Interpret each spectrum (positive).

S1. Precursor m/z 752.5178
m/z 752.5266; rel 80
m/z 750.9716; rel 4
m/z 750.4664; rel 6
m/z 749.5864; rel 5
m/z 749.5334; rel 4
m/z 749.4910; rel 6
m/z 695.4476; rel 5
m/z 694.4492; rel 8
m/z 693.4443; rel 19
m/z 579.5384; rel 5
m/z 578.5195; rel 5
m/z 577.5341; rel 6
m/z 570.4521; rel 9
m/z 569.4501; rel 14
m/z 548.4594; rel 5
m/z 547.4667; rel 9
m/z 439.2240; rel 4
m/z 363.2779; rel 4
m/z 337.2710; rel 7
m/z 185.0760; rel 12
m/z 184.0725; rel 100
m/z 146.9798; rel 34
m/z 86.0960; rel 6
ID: Mass differences fit C3H9N to 693.4443. By mass alone: 86.0960 C5H12N+. Ranked ion formulas (unconfirmed): C40H76NNaO8P+ (score 0.16, explains 89%). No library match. Elutes at 12.9 min.

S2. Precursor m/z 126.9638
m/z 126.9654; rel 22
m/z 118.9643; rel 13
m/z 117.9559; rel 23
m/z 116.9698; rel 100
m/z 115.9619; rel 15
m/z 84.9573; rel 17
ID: Likely inorganic or metal-containing ion. Elutes at 13.3 min.

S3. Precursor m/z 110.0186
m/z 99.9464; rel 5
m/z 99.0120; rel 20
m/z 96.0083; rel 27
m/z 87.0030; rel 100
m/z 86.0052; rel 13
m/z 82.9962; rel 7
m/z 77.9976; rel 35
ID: Probably not a sample metabolite as such: magnesium adduct ion, MgC2H7O2Na+. Elutes at 13.5 min.

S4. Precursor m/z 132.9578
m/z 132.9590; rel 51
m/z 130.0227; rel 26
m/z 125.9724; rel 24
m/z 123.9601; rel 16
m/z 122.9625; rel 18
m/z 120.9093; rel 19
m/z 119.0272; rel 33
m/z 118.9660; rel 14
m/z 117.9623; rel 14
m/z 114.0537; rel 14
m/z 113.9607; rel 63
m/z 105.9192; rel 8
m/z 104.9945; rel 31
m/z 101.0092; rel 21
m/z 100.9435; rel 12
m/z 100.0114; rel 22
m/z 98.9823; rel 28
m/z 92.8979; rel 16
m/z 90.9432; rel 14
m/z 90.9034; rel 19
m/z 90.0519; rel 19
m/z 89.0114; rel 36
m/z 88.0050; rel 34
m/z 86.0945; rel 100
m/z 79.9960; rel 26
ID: Formula: undetermined. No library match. Elutes at 13.6 min.

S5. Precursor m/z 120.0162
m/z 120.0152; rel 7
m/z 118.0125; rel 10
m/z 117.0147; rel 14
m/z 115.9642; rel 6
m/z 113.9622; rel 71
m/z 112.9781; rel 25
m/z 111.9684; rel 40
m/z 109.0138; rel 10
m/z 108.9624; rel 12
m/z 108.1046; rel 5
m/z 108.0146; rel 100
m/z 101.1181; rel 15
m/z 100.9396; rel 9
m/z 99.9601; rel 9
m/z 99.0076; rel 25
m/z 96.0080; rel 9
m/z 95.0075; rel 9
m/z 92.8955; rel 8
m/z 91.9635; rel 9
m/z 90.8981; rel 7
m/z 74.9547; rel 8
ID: Formula: undetermined. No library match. Elutes at 13.8 min.

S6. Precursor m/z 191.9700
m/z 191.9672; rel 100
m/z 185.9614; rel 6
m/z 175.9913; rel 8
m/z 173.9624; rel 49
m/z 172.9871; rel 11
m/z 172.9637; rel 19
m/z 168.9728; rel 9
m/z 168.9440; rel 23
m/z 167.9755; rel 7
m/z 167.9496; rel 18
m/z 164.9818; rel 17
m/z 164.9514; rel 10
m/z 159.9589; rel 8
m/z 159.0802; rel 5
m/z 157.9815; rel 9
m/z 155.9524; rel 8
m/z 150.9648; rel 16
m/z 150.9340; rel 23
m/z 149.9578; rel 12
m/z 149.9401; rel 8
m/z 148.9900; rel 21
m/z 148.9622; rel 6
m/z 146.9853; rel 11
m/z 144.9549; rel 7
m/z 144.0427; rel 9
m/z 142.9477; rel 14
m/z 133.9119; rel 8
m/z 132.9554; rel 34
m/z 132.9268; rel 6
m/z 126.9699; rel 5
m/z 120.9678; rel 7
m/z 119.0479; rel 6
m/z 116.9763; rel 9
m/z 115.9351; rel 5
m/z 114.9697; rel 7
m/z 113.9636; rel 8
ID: Mass differences fit H2S to 157.9815, C2H2O to 149.9578. Formula: undetermined. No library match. Elutes at 14.1 min.

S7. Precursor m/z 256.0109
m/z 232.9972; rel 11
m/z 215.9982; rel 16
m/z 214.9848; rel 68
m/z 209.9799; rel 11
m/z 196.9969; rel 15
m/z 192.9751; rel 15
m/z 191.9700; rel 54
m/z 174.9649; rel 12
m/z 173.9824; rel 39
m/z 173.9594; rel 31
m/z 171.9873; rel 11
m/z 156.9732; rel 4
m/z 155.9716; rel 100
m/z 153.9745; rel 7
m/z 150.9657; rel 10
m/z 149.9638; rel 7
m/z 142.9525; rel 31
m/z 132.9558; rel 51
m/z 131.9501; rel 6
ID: Likely inorganic or metal-containing ion. Elutes at 14.6 min.

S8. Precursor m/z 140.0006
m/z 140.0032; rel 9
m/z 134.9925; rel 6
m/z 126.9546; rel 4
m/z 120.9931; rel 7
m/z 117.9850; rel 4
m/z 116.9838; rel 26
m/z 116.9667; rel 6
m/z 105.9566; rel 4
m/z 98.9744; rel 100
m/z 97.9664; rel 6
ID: Likely inorganic or metal-containing ion. Elutes at 14.6 min.

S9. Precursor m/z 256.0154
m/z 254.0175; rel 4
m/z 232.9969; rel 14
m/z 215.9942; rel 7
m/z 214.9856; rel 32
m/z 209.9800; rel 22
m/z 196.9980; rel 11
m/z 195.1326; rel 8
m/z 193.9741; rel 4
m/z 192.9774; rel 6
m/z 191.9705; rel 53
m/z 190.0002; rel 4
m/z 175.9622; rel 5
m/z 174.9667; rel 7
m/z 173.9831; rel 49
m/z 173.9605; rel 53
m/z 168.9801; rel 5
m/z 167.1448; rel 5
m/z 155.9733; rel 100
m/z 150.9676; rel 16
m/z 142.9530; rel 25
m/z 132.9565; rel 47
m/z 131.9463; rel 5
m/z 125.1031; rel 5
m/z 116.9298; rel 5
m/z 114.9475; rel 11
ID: Likely inorganic or metal-containing ion. Elutes at 14.7 min.

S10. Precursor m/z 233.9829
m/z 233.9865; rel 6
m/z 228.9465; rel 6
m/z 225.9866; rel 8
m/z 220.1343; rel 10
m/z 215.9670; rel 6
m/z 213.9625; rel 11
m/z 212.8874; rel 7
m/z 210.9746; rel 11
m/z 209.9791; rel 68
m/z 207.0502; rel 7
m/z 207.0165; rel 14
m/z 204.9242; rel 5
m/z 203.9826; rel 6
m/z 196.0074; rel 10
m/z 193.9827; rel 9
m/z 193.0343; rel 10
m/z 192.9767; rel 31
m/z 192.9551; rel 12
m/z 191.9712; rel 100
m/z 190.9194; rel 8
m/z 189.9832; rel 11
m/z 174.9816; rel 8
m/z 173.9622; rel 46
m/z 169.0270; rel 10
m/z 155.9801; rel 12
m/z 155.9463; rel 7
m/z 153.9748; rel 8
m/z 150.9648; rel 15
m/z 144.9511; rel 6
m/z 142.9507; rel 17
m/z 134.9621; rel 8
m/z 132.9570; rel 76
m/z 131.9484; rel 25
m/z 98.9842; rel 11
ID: Mass differences fit C2H2O to 191.9712, C2H4O2 to 173.9622. Formula: undetermined. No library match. Elutes at 14.8 min.

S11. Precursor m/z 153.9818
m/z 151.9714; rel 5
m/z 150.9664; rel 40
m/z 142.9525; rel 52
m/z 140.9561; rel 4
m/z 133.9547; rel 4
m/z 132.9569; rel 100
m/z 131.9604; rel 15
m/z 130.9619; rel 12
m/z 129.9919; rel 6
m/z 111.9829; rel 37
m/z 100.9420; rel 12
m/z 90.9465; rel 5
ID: Likely inorganic or metal-containing ion. Elutes at 15.0 min.

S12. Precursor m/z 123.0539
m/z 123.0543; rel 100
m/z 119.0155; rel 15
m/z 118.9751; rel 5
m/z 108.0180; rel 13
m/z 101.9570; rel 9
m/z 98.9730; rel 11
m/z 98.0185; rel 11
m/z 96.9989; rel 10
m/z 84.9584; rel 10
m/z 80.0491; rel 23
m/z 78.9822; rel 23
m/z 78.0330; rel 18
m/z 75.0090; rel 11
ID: Ion formula probably C6H7N2O+. This scan alone may not settle the call. Elutes at 15.0 min.

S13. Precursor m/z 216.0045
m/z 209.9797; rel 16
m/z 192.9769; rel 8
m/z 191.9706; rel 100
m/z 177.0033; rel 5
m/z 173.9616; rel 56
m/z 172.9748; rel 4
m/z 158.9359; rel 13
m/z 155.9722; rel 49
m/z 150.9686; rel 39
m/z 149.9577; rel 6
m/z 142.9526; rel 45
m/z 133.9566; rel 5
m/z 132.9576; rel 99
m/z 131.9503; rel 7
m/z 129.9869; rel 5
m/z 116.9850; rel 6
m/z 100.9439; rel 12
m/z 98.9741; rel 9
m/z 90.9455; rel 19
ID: Likely inorganic or metal-containing ion. Elutes at 15.0 min.

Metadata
Organism or sample type: Mus musculus
Acquired on: Bruker impact HD (Q-TOF)
Preparation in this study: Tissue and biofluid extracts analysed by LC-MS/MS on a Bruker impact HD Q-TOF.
This injection: time: embryonic day 17.5
Data set: Maternal and fetal metabolites during MIA (mouse) E17.5
Tags: Microbiome, pregnancy, fetomaternal
